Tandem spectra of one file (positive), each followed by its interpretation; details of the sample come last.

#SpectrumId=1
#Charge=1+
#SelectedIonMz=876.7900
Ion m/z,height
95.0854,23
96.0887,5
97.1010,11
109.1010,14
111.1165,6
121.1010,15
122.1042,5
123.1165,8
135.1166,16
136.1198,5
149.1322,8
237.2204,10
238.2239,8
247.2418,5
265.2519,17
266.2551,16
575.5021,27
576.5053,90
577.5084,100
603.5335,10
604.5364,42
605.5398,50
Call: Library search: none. Formula: undetermined. By mass alone: 149.1322 C11H17+, 135.1166 C10H15+, 123.1165 C9H15+, 121.1010 C9H13+, 111.1165 C8H15+, 109.1010 C8H13+, 97.1010 C7H13+, 95.0854 C7H11+. RT = 70.8 min

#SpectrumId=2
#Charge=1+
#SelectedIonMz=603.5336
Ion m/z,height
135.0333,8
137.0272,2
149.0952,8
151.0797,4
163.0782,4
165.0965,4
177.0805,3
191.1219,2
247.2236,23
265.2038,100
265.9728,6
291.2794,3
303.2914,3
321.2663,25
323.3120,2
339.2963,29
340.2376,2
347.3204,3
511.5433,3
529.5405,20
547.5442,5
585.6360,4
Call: Best ion formula, uncertain: C39H71O4+. Some main peaks are unassigned, so the spectrum may be mixed. RT = 70.9 min

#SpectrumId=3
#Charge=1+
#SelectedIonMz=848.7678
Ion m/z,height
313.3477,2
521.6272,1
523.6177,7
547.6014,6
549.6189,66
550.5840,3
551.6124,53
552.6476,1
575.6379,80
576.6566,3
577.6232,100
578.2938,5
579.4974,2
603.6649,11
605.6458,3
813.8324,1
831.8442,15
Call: Best ion formula, uncertain: C53H102NO6+. RT = 71.0 min

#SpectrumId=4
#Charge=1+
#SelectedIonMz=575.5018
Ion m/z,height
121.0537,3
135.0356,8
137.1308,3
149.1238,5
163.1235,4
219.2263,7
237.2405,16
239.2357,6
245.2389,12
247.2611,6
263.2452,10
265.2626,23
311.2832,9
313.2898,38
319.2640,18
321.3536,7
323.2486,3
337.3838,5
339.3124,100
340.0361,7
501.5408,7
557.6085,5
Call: Best ion formula, uncertain: C37H67O4+. Some main peaks are unassigned, so the spectrum may be mixed. RT = 71.1 min

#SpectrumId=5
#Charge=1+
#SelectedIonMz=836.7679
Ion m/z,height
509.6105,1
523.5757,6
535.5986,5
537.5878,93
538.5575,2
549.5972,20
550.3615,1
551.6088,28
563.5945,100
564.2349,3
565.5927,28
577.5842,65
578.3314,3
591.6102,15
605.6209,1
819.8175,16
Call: Ion formula C52H102NO6+; adduct and structure open. This scan alone may not settle the call. RT = 71.1 min

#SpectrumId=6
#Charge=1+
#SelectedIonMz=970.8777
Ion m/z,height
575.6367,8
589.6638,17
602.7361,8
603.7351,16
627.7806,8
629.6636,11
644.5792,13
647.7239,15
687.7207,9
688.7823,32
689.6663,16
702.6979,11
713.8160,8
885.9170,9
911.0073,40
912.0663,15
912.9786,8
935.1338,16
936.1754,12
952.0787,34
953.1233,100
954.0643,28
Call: Best ion formula, uncertain: C62H116NO6+. RT = 71.2 min

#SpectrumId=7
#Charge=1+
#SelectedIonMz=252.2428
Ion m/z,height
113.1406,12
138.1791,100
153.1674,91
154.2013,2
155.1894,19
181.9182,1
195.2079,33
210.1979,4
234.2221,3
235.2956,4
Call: Ion formula C15H30N3+; adduct and structure open. This scan alone may not settle the call. Some main peaks are unassigned, so the spectrum may be mixed. RT = 71.3 min

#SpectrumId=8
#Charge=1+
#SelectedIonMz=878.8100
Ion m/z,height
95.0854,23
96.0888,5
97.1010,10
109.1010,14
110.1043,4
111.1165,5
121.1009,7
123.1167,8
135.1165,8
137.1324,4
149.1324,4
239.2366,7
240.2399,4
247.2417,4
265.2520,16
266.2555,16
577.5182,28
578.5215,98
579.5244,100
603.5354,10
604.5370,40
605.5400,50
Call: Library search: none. Formula: undetermined. By mass alone: 135.1165 C10H15+, 123.1167 C9H15+, 121.1009 C9H13+, 109.1010 C8H13+, 97.1010 C7H13+, 95.0854 C7H11+. RT = 71.4 min

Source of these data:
Organism or sample type: Homo sapiens
Acquired on: LTQ Orbitrap Velos
Sample metadata: treatment: mock infection; time: 36 h; method: lipidomics, positive mode, LTQ Orbitrap Velos, HSS T3 column; material: primary human airway epithelial cells; extract: MPLEx chloroform/methanol, organic phase
Title: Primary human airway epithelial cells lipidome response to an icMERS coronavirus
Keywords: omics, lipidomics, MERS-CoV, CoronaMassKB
